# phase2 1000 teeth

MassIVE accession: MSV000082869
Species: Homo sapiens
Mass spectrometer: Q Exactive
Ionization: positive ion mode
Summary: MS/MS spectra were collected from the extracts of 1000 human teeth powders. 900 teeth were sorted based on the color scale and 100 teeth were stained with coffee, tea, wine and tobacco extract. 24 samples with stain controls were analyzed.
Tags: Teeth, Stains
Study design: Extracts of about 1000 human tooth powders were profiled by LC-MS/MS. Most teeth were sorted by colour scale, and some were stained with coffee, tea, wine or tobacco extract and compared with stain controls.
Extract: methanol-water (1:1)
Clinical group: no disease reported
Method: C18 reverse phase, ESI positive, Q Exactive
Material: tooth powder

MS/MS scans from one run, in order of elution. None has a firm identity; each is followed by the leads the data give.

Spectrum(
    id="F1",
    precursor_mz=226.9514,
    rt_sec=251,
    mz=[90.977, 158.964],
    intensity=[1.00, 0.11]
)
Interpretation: Likely salt cluster ion: C3H3O6Na4+.

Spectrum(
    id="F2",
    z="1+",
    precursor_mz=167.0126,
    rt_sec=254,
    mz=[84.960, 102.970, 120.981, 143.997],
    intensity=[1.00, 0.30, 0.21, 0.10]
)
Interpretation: Reads as inorganic or metal-containing ion.

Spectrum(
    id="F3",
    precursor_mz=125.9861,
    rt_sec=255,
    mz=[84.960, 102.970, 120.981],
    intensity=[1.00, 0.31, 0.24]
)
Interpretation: Likely calcium adduct ion: CaC3H4NO2+.

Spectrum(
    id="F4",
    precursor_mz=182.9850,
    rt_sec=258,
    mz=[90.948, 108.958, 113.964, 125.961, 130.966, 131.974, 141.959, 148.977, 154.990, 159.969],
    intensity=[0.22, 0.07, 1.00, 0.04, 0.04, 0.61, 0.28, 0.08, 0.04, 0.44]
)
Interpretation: Likely iron adduct ion: FeC5H7N2O2+.

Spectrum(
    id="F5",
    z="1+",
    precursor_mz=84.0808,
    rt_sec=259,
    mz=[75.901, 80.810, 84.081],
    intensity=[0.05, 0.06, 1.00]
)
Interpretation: Ion formula C5H10N+; adduct and structure open. This scan alone may not settle the call.

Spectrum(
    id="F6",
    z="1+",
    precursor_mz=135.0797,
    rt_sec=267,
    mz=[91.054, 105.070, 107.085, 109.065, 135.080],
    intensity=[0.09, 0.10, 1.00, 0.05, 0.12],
    annotation=["C7H7+ (loss of C2H4O)", "C8H9+ (loss of CH2O)", "C8H11+ (loss of CO)", "C7H9O+ (loss of C2H2)", "precursor"]
)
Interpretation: Ion C9H11O+, likely [M+H]+ of C9H10O; structure open. Class: Benzene and substituted derivatives.
Candidates for C9H10O [M+H]+, with the chance of each: 3,4-Dimethylbenzaldehyde, Cc1ccc(C=O)cc1C 0.15; 2,4-Dimethylbenzaldehyde, Cc1ccc(C=O)c(C)c1 0.07; 3,5-Dimethylbenzaldehyde, Cc1cc(C)cc(C=O)c1 0.04; other 0.74

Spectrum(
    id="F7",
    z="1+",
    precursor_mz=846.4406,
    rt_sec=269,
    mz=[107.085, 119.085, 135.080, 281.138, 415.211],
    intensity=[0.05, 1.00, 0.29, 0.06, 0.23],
    annotation=["C8H11+", "C9H11+", "C9H11O+", "C15H21O5+", "C24H31O6+"]
)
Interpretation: Tentative composition C48H64NO12+. Another ion of the same compound would help confirm this.

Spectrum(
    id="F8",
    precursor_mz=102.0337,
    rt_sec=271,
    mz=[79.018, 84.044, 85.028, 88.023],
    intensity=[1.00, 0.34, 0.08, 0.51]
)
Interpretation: No annotation.

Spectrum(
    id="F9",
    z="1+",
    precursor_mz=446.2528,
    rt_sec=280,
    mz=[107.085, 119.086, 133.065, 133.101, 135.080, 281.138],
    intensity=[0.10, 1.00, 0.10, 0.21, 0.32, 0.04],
    annotation=["C8H11+", "C9H11+", "C9H9O+", "C10H13+", "C9H11O+", "C15H21O5+"]
)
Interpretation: Ion C25H36NO6+, likely [M+NH4]+ of C25H32O6; structure open.
Candidates for C25H32O6 [M+NH4]+, with the chance of each: Cc1ccc(C2OC(C(O)CO)C3OC(c4ccc(C)c(C)c4)OC(C)C3O2)cc1C 0.13; Cc1ccc(C2OC3COC(c4ccc(C(C)C)cc4)OC3C(C(O)CO)O2)cc1C 0.09; Cc1ccc(C2OCC3OC(c4ccc(C(C)C)cc4)OC(C(O)CO)C3O2)cc1C 0.05; other 0.73

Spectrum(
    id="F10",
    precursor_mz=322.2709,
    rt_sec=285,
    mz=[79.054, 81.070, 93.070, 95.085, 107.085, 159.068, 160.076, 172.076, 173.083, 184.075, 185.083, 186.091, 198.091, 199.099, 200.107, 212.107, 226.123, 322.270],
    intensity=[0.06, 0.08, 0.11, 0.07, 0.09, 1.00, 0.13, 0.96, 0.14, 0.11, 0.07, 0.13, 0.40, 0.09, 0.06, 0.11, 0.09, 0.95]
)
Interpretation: Ion formula C18H37NNaO2+; adduct and structure open. Another ion of the same compound would help confirm this.

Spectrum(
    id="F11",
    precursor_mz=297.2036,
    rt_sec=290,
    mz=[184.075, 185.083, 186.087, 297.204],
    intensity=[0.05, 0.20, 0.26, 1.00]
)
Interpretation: Tentative composition C20H26NO+. The selected precursor is its M+1 isotope peak.

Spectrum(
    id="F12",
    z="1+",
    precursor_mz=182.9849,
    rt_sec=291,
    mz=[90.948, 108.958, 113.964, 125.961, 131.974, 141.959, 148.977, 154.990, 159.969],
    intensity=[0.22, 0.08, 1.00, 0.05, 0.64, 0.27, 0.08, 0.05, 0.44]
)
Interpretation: Likely iron adduct ion: FeC5H7N2O2+.

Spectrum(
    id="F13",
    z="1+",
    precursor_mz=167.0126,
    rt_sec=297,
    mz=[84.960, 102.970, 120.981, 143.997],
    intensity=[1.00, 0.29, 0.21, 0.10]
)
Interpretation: Reads as inorganic or metal-containing ion.

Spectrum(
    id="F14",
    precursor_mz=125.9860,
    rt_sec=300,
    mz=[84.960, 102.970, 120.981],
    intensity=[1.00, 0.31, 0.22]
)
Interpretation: Likely calcium adduct ion: CaC3H4NO2+.

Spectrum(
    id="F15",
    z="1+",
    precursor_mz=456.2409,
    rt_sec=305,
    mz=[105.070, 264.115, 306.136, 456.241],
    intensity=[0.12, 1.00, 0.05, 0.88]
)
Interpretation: Fragments with one fitting formula: 105.070 C8H9+. Ranked ion formulas (unconfirmed): C26H35ClN3O2+ 0.39.

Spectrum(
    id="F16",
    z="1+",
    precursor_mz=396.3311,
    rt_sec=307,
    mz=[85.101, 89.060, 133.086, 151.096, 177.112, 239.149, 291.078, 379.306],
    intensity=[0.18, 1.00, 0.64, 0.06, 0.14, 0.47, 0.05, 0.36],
    annotation=["C6H13+", "C4H9O2+", "C6H13O3+", "C6H15O4+", "C8H17O4+", "C10H23O6+", "", "C20H43O6+ (loss of NH3)"]
)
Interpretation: [M+NH4]+ of C20H42O6; a weak lead is 2-[2-[2-[2-(2-decoxyethoxy)ethoxy]ethoxy]ethoxy]ethanol, CCCCCCCCCCOCCOCCOCCOCCOCCO or something close to it. Class: Organooxygen compounds.
Candidates for C20H42O6 [M+NH4]+, with the chance of each: 2-[2-[2-[2-(2-decoxyethoxy)ethoxy]ethoxy]ethoxy]ethanol, CCCCCCCCCCOCCOCCOCCOCCOCCO 0.50; CCCCC(C)CCCCOCCOCCOCCOCCOCCO 0.06; CCCCCCC(C)CCOCCOCCOCCOCCOCCO 0.05; CC(C)CCCCCCCOCCOCCOCCOCCOCCO 0.04; CCCCCC(C)CCCOCCOCCOCCOCCOCCO 0.04; other 0.31

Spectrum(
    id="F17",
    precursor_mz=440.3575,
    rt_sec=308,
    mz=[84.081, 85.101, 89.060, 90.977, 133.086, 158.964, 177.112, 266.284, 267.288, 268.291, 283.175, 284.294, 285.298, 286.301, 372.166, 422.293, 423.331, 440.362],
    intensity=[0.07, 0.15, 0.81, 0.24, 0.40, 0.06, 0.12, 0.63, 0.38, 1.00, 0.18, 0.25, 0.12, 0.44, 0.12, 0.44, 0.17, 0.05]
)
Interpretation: Ion formula C22H50NO7+; adduct and structure open. This scan alone may not settle the call.

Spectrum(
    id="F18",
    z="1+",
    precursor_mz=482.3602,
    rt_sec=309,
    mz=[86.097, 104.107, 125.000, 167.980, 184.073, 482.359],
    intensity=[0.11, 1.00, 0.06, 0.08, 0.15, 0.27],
    annotation=["C5H12N+", "C5H14NO+", "C2H6O4P+", "", "C5H15NO4P+", "precursor"]
)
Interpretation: Likely the lipid LPC O-16:0 (C24H52NO6P, [M+H]+).

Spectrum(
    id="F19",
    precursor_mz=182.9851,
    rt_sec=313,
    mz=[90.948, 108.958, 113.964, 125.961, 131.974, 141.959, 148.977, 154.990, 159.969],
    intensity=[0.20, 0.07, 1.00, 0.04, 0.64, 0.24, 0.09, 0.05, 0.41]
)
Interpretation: Likely iron adduct ion: FeC5H7N2O2+.

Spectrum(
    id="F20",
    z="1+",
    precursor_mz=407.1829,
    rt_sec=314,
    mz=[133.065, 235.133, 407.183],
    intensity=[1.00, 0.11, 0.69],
    annotation=["C9H9O+", "C14H19O3+", "precursor"]
)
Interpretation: Tentative composition C23H28NaO5+. Class: Benzene and substituted derivatives.

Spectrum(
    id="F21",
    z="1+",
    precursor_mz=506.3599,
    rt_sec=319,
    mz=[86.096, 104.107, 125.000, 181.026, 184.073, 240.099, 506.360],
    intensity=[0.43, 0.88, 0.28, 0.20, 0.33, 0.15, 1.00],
    annotation=["C5H12N+", "C5H14NO+", "C2H6O4P+", "C5H10O5P+", "C5H15NO4P+", "C8H19NO5P+", "precursor"]
)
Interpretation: Tentatively the lipid LPC O-18:2 (C26H52NO6P, [M+H]+).

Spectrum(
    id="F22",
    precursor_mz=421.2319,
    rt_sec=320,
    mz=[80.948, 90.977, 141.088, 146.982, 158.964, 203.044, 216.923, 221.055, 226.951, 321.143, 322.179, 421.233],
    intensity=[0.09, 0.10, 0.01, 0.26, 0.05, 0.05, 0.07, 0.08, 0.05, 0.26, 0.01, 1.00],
    annotation=["", "", "C6H14NaO2+", "C2H5NaO4P+", "", "C6H13NaO4P+", "", "C6H15NaO5P+", "", "C12H27NaO6P+", "", "precursor"]
)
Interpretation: [M+Na]+ of C18H39O7P, probably Tri(butoxyethyl)phosphate, CCCCOCCOP(=O)(OCCOCCCC)OCCOCCCC. Class: Organic phosphoric acids and derivatives.
Candidates for C18H39O7P [M+Na]+, with the chance of each: Tri(butoxyethyl)phosphate, CCCCOCCOP(=O)(OCCOCCCC)OCCOCCCC 0.88; other 0.12

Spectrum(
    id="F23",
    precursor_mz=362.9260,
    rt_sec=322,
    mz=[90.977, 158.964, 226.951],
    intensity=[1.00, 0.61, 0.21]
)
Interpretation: Reads as inorganic or metal-containing ion.

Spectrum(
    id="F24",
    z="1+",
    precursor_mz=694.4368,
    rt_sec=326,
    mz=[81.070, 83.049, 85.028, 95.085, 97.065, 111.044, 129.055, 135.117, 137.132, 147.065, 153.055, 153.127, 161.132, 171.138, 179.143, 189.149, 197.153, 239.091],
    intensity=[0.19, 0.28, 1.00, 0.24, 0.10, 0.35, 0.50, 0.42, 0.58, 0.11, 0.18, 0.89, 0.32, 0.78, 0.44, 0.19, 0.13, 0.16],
    annotation=["C6H9+", "C5H7O+", "C4H5O2+", "C7H11+", "C6H9O+", "C6H7O2+", "C6H9O3+", "C10H15+", "C10H17+", "C6H11O4+", "C8H9O3+", "C10H17O+", "C12H17+", "C10H19O2+", "C12H19O+", "C10H21O3+", "C12H21O2+", "C12H15O5+"]
)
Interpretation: [M+NH4]+ of C34H60O13; a weak lead is CCCCCCC=CCC(CC(=O)O)OC(=O)CC(CCCCCCC)OC1OC(C)C(O)C(O)C1OC1OC(C)C(O)C(O)C1O or something close to it. Class: Fatty Acyls.
Candidates for C34H60O13 [M+NH4]+, with the chance of each: CCCCCCC=CCC(CC(=O)O)OC(=O)CC(CCCCCCC)OC1OC(C)C(O)C(O)C1OC1OC(C)C(O)C(O)C1O 0.16; CCCCCC=CCCC(CC(=O)OC(CCCCCCC)CC(=O)O)OC1OC(C)C(O)C(O)C1OC1OC(C)C(O)C(O)C1O 0.03; other 0.81

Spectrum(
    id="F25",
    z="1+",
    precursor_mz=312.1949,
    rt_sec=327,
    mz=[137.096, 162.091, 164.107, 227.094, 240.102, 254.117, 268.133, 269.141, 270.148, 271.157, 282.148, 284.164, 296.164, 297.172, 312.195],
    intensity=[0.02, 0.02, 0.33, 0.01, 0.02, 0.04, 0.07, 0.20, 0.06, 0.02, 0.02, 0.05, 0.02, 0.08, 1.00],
    annotation=["C9H13O+", "C10H12NO+", "C10H14NO+", "", "C15H14NO2+ (loss of C5H12)", "C16H16NO2+ (loss of C4H10)", "C17H18NO2+ (loss of C3H8)", "C17H19NO2+•", "C17H20NO2+ (loss of C3H6)", "", "C18H20NO2+ (loss of C2H6)", "C18H22NO2+ (loss of C2H4)", "C19H22NO2+ (loss of CH4)", "C19H23NO2+•", "precursor"]
)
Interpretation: [M+H]+ of C20H25NO2; a weak lead is CC1=CC(=O)C(C(C)C)=CC1=Nc1cc(C(C)C)c(O)cc1C or something close to it.
Candidates for C20H25NO2 [M+H]+, with the chance of each: CC1=CC(=O)C(C(C)C)=CC1=Nc1cc(C(C)C)c(O)cc1C 0.41; other 0.59
